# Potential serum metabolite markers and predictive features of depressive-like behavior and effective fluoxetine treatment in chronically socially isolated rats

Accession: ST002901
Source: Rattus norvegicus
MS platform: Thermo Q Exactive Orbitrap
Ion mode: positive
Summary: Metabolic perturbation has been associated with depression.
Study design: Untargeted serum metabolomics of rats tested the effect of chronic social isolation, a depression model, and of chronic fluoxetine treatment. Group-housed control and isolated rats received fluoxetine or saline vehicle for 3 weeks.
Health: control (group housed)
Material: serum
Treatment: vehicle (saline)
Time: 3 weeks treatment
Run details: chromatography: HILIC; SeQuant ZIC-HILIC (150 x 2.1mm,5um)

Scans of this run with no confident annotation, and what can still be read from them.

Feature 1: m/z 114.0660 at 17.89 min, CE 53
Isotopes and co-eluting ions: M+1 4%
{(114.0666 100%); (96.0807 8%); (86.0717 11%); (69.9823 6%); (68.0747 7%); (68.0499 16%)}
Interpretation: The ion is C4H8N3O+.

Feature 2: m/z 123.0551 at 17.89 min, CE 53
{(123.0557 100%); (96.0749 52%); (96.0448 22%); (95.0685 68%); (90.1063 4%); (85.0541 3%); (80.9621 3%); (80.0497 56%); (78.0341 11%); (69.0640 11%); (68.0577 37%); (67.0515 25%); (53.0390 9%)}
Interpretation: Peaks explained: 96.0448 C5H6NO+, 80.0497 C5H6N+, 78.0341 C5H4N+, 53.0390 C4H5+. The ion is C6H7N2O+. The spectrum may be mixed.

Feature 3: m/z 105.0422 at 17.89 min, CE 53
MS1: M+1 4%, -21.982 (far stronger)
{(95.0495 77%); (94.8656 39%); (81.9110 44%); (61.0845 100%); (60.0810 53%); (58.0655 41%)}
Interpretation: Ion formula probably C4H6N2Na+. This ion alone may not settle the call.

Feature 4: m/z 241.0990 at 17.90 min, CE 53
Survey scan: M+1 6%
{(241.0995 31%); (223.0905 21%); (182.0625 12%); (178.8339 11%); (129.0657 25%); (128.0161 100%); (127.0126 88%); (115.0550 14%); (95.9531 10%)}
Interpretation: Losses from the precursor: H2O to 223.0905.

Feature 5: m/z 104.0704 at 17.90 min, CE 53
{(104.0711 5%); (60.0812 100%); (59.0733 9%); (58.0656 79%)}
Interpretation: C4H10NO2+; most likely C4H9NO2 as [M+H]+. No structure assigned. (p = 0.74) The spectrum may be mixed.

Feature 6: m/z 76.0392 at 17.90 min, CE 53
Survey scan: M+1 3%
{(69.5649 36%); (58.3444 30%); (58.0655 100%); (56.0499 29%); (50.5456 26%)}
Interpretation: The ion is C2H6NO2+. Much of the strong signal is not assigned to this ion.

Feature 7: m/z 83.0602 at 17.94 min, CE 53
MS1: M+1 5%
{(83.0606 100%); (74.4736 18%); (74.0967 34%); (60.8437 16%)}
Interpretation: The ion is C4H7N2+. This scan alone may not settle the call.

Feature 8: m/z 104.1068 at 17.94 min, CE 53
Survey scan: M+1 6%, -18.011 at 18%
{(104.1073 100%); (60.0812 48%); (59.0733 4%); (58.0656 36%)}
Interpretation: Fragment formulas: 60.0812 C3H10N+, 58.0656 C3H8N+. [M]+ of C5H14NO; best candidate, uncertain: Choline, C[N+](C)(C)CCO. (p = 0.59).
Candidates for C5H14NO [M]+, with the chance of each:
  Choline, C[N+](C)(C)CCO, p=0.59
  other, p=0.41

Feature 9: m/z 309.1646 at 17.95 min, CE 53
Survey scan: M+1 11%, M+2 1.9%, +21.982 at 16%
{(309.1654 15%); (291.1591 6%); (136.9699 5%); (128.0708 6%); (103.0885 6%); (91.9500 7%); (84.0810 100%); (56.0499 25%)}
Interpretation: The ion is C12H25N2O7+. This scan alone may not settle the call. (p = 0.97).
Candidates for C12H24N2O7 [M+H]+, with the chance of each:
  fructosyl-lysine, NC(CCCCNCC(=O)C(O)C(O)C(O)CO)C(=O)O, p=0.12
  NCCCCC(NC1OC(CO)C(O)C(O)C1O)C(=O)O, p=0.06
  NC(CCCCNCC1(O)OCC(O)C(O)C1O)C(=O)O, p=0.03
  e-Fructoselysine, NC(CCCCNCC1(O)OC(CO)C(O)C1O)C(=O)O, p=0.03
  other, p=0.76

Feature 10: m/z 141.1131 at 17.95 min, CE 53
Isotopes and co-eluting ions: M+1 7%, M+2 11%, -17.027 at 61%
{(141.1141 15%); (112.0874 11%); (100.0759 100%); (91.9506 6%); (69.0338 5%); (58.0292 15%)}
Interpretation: Ion formula probably C6H13N4+. This scan alone may not settle the call. Much of the strong signal is not assigned to this ion.

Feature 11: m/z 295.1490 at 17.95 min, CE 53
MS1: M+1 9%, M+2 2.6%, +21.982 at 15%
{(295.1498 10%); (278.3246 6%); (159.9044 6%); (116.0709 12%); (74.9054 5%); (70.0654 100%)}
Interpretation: Candidate ion formulas, none certain: C11H23N2O7+ (65% of fragment height). Top candidate: [M+H]+ of C11H22N2O7. If C11H23N2O7+: assigned ions: 116.0709 C5H10NO2+, 70.0654 C4H8N+.

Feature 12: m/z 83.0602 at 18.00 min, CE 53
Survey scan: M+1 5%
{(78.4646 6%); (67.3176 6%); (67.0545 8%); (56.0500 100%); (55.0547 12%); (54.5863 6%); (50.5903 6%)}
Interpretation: C4H7N2+; most likely C4H6N2 as [M+H]+. No structure assigned. This scan alone may not settle the call. (p = 0.92).
Candidates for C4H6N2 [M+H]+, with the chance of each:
  Fomepizole, Cc1cn[nH]c1, p=0.24
  4-methylimidazole, Cc1cnc[nH]1, p=0.04
  other, p=0.72

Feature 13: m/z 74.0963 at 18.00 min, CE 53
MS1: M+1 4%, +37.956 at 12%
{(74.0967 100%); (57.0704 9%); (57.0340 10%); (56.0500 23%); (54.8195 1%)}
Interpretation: Ion formula probably C4H12N+.

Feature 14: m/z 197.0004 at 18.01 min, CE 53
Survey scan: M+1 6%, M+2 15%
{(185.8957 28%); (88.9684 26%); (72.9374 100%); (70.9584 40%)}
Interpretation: Reads as inorganic or metal-containing ion. (p = 0.65)

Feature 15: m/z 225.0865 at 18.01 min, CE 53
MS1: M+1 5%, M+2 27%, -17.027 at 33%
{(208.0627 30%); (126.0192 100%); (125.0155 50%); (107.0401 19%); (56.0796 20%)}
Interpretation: The ion is C12H15ClNO+. The selected precursor is its M+1 isotope peak.

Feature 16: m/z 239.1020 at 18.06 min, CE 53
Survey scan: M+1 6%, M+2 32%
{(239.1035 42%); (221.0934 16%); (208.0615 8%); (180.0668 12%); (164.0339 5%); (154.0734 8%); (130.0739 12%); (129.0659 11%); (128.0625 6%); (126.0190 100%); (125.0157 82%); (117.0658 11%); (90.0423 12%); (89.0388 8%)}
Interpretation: The ion is C13H17ClNO+. The selected precursor is its M+1 isotope peak.

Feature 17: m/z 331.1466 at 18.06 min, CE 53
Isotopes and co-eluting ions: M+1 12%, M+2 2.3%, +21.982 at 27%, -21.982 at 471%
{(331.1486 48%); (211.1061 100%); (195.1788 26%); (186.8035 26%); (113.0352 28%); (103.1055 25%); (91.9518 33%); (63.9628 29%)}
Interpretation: The ion is C12H24N2NaO7+. This ion alone may not settle the call.

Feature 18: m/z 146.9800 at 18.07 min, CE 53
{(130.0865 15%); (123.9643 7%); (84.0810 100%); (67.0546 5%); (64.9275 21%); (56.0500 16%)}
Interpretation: Not annotated. The spectrum may be mixed.

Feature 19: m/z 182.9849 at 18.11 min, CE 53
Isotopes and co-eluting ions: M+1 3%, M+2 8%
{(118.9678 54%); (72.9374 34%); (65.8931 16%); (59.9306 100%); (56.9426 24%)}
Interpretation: Reads as inorganic or metal-containing ion. (p = 0.80)

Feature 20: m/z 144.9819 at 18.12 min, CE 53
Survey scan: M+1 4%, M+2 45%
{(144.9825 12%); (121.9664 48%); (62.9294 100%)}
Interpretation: Reads as inorganic or metal-containing ion. (p = 0.80)

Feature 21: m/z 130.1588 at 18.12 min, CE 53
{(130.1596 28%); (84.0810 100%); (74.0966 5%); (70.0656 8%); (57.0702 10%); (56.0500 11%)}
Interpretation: Ion formula probably C8H20N+. Much of the strong signal is not assigned to this ion. The spectrum may be mixed.

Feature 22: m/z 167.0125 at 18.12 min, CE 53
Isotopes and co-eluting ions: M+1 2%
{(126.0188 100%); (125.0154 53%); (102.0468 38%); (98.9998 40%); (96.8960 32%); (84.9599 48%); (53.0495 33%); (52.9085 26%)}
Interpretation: Reads as inorganic or metal-containing ion. This scan alone may not settle the call. (p = 0.78)

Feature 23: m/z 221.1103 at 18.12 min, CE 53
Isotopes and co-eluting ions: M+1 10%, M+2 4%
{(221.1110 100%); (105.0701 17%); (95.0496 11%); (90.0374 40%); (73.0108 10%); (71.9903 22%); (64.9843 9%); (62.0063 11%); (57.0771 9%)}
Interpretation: [M+H]+ of C12H16N2S; probably Xylazine, Cc1cccc(C)c1NC1=NCCCS1 or a near isomer. (p = 0.89).
Candidates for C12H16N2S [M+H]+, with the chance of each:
  Xylazine, Cc1cccc(C)c1NC1=NCCCS1, p=0.45
  other, p=0.55

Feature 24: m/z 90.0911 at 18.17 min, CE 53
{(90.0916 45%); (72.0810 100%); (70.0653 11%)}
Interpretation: [M+H]+ of C4H11NO; best candidate, uncertain: Dimethylethanolamine, CN(C)CCO. (p = 0.58) The spectrum may be mixed.
Candidates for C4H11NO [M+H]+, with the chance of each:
  Dimethylethanolamine, CN(C)CCO, p=0.58
  other, p=0.42

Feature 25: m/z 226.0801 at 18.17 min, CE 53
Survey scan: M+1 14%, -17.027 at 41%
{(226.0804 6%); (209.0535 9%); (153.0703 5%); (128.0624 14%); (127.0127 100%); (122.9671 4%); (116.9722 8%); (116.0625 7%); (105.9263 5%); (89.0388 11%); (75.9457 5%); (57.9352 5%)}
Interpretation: The ion is C12H15ClNO+. The selected precursor is its M+2 isotope peak.

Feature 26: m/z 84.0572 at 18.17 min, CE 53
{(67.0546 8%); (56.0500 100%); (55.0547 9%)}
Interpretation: C3H6N3+; most likely C3H5N3 as [M+H]+. No structure assigned. The spectrum may be mixed.

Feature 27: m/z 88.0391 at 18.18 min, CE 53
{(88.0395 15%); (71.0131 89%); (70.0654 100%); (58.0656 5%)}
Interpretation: The ion is C3H6NO2+. The spectrum may be mixed.

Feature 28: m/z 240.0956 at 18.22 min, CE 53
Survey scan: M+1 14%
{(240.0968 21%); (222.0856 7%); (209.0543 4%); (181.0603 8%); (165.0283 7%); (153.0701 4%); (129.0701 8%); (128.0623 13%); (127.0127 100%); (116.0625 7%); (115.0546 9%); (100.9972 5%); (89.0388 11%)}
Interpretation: The ion is C13H17ClNO+. The selected precursor is its M+2 isotope peak.

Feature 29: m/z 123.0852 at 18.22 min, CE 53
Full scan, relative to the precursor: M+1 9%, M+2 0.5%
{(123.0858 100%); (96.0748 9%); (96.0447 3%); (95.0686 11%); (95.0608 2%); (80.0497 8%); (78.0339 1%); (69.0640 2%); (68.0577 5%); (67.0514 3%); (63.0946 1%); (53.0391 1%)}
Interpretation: Losses from the precursor: HCN to 96.0748.
